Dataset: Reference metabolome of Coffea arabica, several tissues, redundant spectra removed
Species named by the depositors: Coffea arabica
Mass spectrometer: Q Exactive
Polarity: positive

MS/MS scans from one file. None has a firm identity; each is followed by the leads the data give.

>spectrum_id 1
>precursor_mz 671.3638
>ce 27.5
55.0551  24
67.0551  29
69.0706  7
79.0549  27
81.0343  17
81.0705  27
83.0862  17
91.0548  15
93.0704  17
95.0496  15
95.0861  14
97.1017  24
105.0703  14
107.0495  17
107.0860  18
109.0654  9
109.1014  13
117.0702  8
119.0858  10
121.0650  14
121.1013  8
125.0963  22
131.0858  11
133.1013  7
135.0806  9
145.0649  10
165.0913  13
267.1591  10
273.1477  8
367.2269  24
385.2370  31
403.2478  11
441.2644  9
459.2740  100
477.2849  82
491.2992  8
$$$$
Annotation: C34H55O13+; most likely C34H54O13 as [M+H]+. No structure assigned.
Annotated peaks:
  m/z 477.2849 C27H41O7+
  m/z 459.2740 C27H39O6+
  m/z 403.2478 C24H35O5+
  m/z 385.2370 C24H33O4+
  m/z 367.2269 C24H31O3+
  m/z 267.1591 C15H23O4+
  m/z 165.0913 C10H13O2+
  m/z 145.0649 C10H9O+
  m/z 135.0806 C9H11O+
  m/z 133.1013 C10H13+
  m/z 131.0858 C10H11+
  m/z 125.0963 C8H13O+
  m/z 121.1013 C9H13+
  m/z 121.0650 C8H9O+
  m/z 119.0858 C9H11+
  m/z 117.0702 C9H9+
  m/z 109.1014 C8H13+
  m/z 109.0654 C7H9O+
  m/z 107.0860 C8H11+
  m/z 107.0495 C7H7O+
  m/z 105.0703 C8H9+
  m/z 97.1017 C7H13+
  m/z 95.0861 C7H11+
  m/z 95.0496 C6H7O+
  m/z 93.0704 C7H9+
  m/z 91.0548 C7H7+
  m/z 83.0862 C6H11+
  m/z 81.0705 C6H9+
  m/z 81.0343 C5H5O+
  m/z 79.0549 C6H7+
  m/z 69.0706 C5H9+
  m/z 67.0551 C5H7+
  m/z 55.0551 C4H7+

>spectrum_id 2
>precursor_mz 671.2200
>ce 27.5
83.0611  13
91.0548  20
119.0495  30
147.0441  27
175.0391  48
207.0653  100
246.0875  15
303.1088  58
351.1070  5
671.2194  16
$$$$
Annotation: Fragments with one fitting formula: 91.0548 C7H7+, 83.0611 C4H7N2+. Often a marker: 91.0548 (benzyl or tropylium); isomers are possible.

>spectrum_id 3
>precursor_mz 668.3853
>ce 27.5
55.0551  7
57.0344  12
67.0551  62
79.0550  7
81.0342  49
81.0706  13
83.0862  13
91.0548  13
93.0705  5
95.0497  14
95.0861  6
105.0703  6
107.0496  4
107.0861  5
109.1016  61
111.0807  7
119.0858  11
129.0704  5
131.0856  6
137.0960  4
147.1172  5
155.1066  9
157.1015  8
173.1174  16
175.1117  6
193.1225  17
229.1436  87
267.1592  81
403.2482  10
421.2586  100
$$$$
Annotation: C31H58NO14+; most likely C31H54O14 as [M+NH4]+. No structure assigned.
Annotated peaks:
  m/z 267.1592 C15H23O4+
  m/z 229.1436 C12H21O4+
  m/z 193.1225 C12H17O2+
  m/z 175.1117 C12H15O+
  m/z 173.1174 C9H17O3+
  m/z 157.1015 C12H13+
  m/z 155.1066 C9H15O2+
  m/z 147.1172 C11H15+
  m/z 137.0960 C9H13O+
  m/z 131.0856 C10H11+
  m/z 129.0704 C10H9+
  m/z 119.0858 C9H11+
  m/z 111.0807 C7H11O+
  m/z 109.1016 C8H13+
  m/z 107.0861 C8H11+
  m/z 107.0496 C7H7O+
  m/z 105.0703 C8H9+
  m/z 95.0861 C7H11+
  m/z 95.0497 C6H7O+
  m/z 93.0705 C7H9+
  m/z 91.0548 C7H7+
  m/z 83.0862 C6H11+
  m/z 81.0706 C6H9+
  m/z 81.0342 C5H5O+
  m/z 79.0550 C6H7+
  m/z 67.0551 C5H7+
  m/z 57.0344 C3H5O+
  m/z 55.0551 C4H7+
